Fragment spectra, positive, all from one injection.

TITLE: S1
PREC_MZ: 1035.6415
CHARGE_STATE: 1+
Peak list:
518.3254/8 C26H49NO7P+
500.3126/2
184.0736/100 C5H15NO4P+
125.0002/2
104.1076/3
86.0971/4 C5H12N+
Probably LPC 18:3, C26H48NO7P, as [2M+H]+. Another ion of the same compound would help confirm this. Observed at 2.1 min.

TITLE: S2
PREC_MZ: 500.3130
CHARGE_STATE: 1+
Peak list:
500.3144/100 C26H47NO6P+ precursor
441.2398/14
359.2581/14 C23H35O3+
184.0739/5 C5H15NO4P+
181.0271/4 C5H10O5P+
163.0158/18 C5H8O4P+
159.1174/2
147.0803/2
145.1008/2 C11H13+
135.1171/2
133.1013/3 C10H13+
131.0860/3 C10H11+
129.0546/3 C6H9O3+
125.0002/12 C2H6O4P+
121.1014/5 C9H13+
119.0860/3 C9H11+
117.0703/2
109.1015/2
107.0861/4 C8H11+
105.0703/3 C8H9+
95.0861/6 C7H11+
93.0705/7 C7H9+
91.0548/4 C7H7+
86.0971/57 C5H12N+
81.0706/5 C6H9+
79.0549/5 C6H7+
71.0737/4
67.0550/5 C5H7+
A weak lead: LPC 18:3, C26H48NO7P, [M+H-H2O]+. Observed at 2.1 min.

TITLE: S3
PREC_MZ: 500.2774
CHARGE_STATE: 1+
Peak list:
441.2403/25 C23H38O6P+
359.2585/26 C23H35O3+
184.0738/8 C5H15NO4P+
181.0269/8 C5H10O5P+
163.0158/32 C5H8O4P+
147.1168/4
147.0811/4 C10H11O+
145.1013/5 C11H13+
135.1171/5 C10H15+
133.1016/6 C10H13+
131.0858/7 C10H11+
129.0549/5 C6H9O3+
125.0001/20 C2H6O4P+
121.1013/8 C9H13+
119.0863/8 C9H11+
117.0704/5 C9H9+
109.1017/6 C8H13+
107.0862/7 C8H11+
105.0703/5 C8H9+
95.0861/11 C7H11+
93.0704/12 C7H9+
91.0549/9 C7H7+
86.0971/100 C5H12N+
81.0706/10 C6H9+
79.0549/9 C6H7+
71.0737/7
69.0705/5 C5H9+
67.0550/11 C5H7+
Ion formula probably C25H43NO7P+. Observed at 2.1 min.

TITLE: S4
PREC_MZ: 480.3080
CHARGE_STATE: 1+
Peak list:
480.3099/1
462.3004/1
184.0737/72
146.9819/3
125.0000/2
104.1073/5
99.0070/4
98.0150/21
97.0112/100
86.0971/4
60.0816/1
Ion formula probably C23H47NO7P+. Some main peaks are unassigned, so the spectrum may be mixed. The spectrum may be mixed. Observed at 2.1 min.

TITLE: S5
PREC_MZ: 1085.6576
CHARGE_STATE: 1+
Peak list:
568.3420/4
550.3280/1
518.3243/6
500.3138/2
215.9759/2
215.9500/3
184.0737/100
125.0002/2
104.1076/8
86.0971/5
Low-mass fragments fit 104.1076 C5H14NO+, 86.0971 C5H12N+. Formula: undetermined. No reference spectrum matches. Observed at 2.2 min.

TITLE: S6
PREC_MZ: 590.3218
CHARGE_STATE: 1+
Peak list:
590.3211/7 C30H50NNaO7P+ precursor
531.2494/65 C27H41NaO7P+
407.2563/40
385.2744/22
296.1350/2
215.1125/16
215.0869/8 C17H11+
215.0680/5
146.9820/100 C2H5NaO4P+
133.1016/3
131.0861/3
121.1020/2
119.0864/3
117.0710/1
109.1016/2
107.0860/2
105.0705/3
104.1077/6 C5H14NO+
95.0862/3
93.0707/4 C7H9+
91.0549/4 C7H7+
86.0971/33 C5H12N+
81.0708/5 C6H9+
79.0551/4
71.0737/1
67.0551/4 C5H7+
60.9020/1
A weak lead: LPC 22:6, C30H50NO7P, [M+Na]+. Observed at 2.3 min.

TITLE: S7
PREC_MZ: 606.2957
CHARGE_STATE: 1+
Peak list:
606.2942/6 C30H50KNO7P+ precursor
547.2236/63 C27H41KO7P+
385.2771/9
301.6978/5
246.1001/4
239.2446/4
215.1693/5
215.1317/5
215.0887/17
215.0491/7
215.0451/9
194.8951/4
162.9559/100 C2H5KO4P+
154.1789/4
104.1077/12 C5H14NO+
101.9106/4
86.0971/89 C5H12N+
73.8837/4
71.0738/6
60.9192/8
Probably LPC 22:6, C30H50NO7P, as [M+K]+. Another ion of the same compound would help confirm this. Observed at 2.3 min.

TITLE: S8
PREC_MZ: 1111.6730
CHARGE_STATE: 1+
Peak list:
568.3398/3
544.3412/3
184.0736/100 C5H15NO4P+
125.0002/2
104.1075/3
86.0970/5 C5H12N+
A weak lead: LPC 21:5, C29H50NO7P, [2M+H]+. Another ion of the same compound would help confirm this. Observed at 2.3 min.

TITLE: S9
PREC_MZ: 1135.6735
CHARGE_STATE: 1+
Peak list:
568.3398/7
550.3286/2
184.0736/100 C5H15NO4P+
125.0003/2
104.1074/3
86.0970/5 C5H12N+
Ion formula probably C60H101N2O14P2+. Observed at 2.3 min.

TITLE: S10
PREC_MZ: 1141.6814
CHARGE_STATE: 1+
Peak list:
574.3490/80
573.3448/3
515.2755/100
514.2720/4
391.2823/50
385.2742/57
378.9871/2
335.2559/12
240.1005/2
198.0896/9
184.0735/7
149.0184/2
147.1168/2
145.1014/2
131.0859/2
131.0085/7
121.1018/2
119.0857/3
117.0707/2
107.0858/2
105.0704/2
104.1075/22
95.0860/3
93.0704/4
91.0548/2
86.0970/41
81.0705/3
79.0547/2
Low-mass fragments fit 104.1075 C5H14NO+, 86.0970 C5H12N+. Possible markers: 104.1075 (choline). Formula: undetermined. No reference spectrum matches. Observed at 2.3 min.

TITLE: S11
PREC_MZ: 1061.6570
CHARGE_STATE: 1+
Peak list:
568.3404/4
494.3260/3
184.0737/100
125.0002/2
104.1076/3
86.0971/5 C5H12N+
Ion formula probably C52H100N2NaO14P2+. Another ion of the same compound would help confirm this. Observed at 2.3 min.

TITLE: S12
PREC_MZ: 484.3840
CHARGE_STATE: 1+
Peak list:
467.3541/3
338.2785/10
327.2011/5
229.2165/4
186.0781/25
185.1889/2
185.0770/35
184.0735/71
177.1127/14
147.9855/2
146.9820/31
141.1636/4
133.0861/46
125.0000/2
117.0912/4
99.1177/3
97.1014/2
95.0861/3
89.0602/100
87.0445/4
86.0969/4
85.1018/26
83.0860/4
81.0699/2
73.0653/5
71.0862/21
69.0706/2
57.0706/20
Low-mass fragments fit 89.0602 C4H9O2+, 85.1018 C6H13+, 71.0862 C5H11+, 57.0706 C4H9+. Possible markers: 89.0602 (polyethylene glycol unit). Formula: undetermined. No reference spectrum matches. Observed at 2.3 min.

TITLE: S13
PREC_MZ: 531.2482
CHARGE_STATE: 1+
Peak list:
531.2487/19 C27H41NaO7P+ precursor
407.2560/25 C25H36NaO3+
385.2740/20
215.1870/7
215.1620/2
184.0739/1
159.1169/2
147.1173/1
146.9819/100 C2H5NaO4P+
145.1010/2
135.1170/1
133.1017/3
131.0856/3
129.0700/1
121.1012/2
119.0858/4 C9H11+
117.0704/3
109.1016/1
107.0861/3
105.0702/4
95.0860/4
93.0704/6 C7H9+
91.0548/5 C7H7+
81.0706/5 C6H9+
79.0549/5 C6H7+
69.0705/1
67.0549/6 C5H7+
57.0342/2
Ion formula probably C27H41NaO7P+. Another ion of the same compound would help confirm this. Observed at 2.3 min.

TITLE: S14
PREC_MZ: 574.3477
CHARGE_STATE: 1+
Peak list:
574.3466/25 C27H54NNaO8P+ precursor
515.2750/100 C24H45NaO8P+
391.2822/75 C22H40NaO4+
386.2769/3
385.2742/81
335.2560/27 C19H36NaO3+
215.2542/13
215.2040/3
215.1610/4
184.0731/4
149.0191/7
145.1014/4
133.1011/5 C10H13+
131.0854/6 C10H11+
131.0082/18
121.1013/5 C9H13+
119.0855/7 C9H11+
117.0700/3
107.0859/6 C8H11+
104.1076/15 C5H14NO+
95.0861/7 C7H11+
93.0707/11 C7H9+
91.0548/8 C7H7+
86.0970/51 C5H12N+
81.0703/8 C6H9+
79.0551/8 C6H7+
71.0736/3
67.0550/10 C5H7+
A weak lead: LPC 19:1;O, C27H54NO8P, [M+Na]+. Observed at 2.3 min.

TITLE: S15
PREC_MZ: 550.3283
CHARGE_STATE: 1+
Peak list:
550.3301/100 C30H49NO6P+ precursor
491.2618/13
367.2829/3
361.2762/3 C23H37O3+
311.2560/1
301.6793/2
215.2550/5
215.2291/5
184.0732/6 C5H15NO4P+
181.0260/5 C5H10O5P+
163.0157/17 C5H8O4P+
133.1015/2
131.0860/3
125.0000/12 C2H6O4P+
121.1017/1
119.0858/2
117.0701/2
107.0858/2
105.0705/2
104.1075/2
95.0860/2
93.0704/4 C7H9+
91.0548/3 C7H7+
86.0970/72 C5H12N+
81.0705/3 C6H9+
79.0548/5 C6H7+
71.0736/5
67.0549/4 C5H7+
Ion formula probably C30H49NO6P+. Observed at 2.3 min.
Structure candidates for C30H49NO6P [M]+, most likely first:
  CCC=CCC=CCC=CCC=CCC=CCC=CCCC(=O)OCC1COP(=O)(OCC[N+](C)(C)C)O1 (in silico) 0.09
  not listed 0.91

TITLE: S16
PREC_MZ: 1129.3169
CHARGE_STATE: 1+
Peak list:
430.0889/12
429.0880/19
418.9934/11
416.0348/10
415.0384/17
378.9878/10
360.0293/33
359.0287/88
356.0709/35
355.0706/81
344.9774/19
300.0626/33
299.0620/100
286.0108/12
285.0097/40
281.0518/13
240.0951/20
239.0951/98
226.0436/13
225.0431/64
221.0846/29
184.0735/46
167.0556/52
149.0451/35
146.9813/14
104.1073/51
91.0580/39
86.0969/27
Low-mass fragments fit 149.0451 C5H9O5+, 104.1073 C5H14NO+, 86.0969 C5H12N+. Possible markers: 104.1073 (choline). Formula: undetermined. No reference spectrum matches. Observed at 2.3 min.

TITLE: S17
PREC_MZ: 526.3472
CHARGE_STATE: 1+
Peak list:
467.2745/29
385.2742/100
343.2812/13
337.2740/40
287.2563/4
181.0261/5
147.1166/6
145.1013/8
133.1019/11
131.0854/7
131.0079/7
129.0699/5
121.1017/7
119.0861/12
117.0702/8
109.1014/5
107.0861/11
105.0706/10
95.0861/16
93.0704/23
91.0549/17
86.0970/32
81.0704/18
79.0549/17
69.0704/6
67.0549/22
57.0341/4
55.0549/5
Low-mass fragments fit 145.1013 C11H13+, 133.1019 C10H13+, 131.0854 C10H11+, 121.1017 C9H13+, 119.0861 C9H11+, 117.0702 C9H9+, 109.1014 C8H13+, 107.0861 C8H11+, 105.0706 C8H9+, 95.0861 C7H11+, 93.0704 C7H9+, 91.0549 C7H7+, 86.0970 C5H12N+, 81.0704 C6H9+, 79.0549 C6H7+, 69.0704 C5H9+, 67.0549 C5H7+. Possible markers: 91.0549 (benzyl or tropylium), 86.0970 (leucine or isoleucine immonium). Formula: undetermined. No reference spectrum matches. The spectrum may be mixed. Observed at 2.4 min.

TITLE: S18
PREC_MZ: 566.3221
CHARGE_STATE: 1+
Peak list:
566.3247/10 C28H50NNaO7P+ precursor
507.2494/60 C25H41NaO7P+
383.2557/24
361.2748/14 C23H37O3+
269.2274/2
215.1590/15
215.1338/4
203.1801/3
146.9820/100 C2H5NaO4P+
145.1009/2
133.1015/2
129.0549/3
121.1014/2
119.0861/4
109.1016/2
107.0858/2
105.0704/3
104.1075/8 C5H14NO+
95.0865/3
93.0705/4
91.0547/3
86.0971/33 C5H12N+
81.0706/3
79.0547/3
71.0735/2
69.0706/2
67.0551/3
57.0341/1
Ion C28H50NNaO7P+, likely [M+Na]+ of C28H50NO7P; structure open. Likely class: Glycerophospholipids. Observed at 2.4 min.

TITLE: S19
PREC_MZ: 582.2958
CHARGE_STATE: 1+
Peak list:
582.2943/12 C28H50KNO7P+ precursor
526.1801/6
523.2223/61 C25H41KO7P+
370.0724/4
343.1668/8
315.8770/4
299.0991/3
285.0087/3
279.2531/4
239.7825/3
215.1853/6
215.1321/11 C14H17NO+•
209.0789/4
184.0735/34
162.9559/100 C2H5KO4P+
156.1915/4
104.1072/22 C5H14NO+
86.0971/83 C5H12N+
Ion C28H50KNO7P+, likely [M+K]+ of C28H50NO7P; structure open. Observed at 2.4 min.

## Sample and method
Source: Danio rerio
Instrument: Thermo Q Exactive HF-X Orbitrap
Time: 4 weeks
Material: muscle
Method: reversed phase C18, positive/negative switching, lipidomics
Genotype: tango2 mutant
Sample: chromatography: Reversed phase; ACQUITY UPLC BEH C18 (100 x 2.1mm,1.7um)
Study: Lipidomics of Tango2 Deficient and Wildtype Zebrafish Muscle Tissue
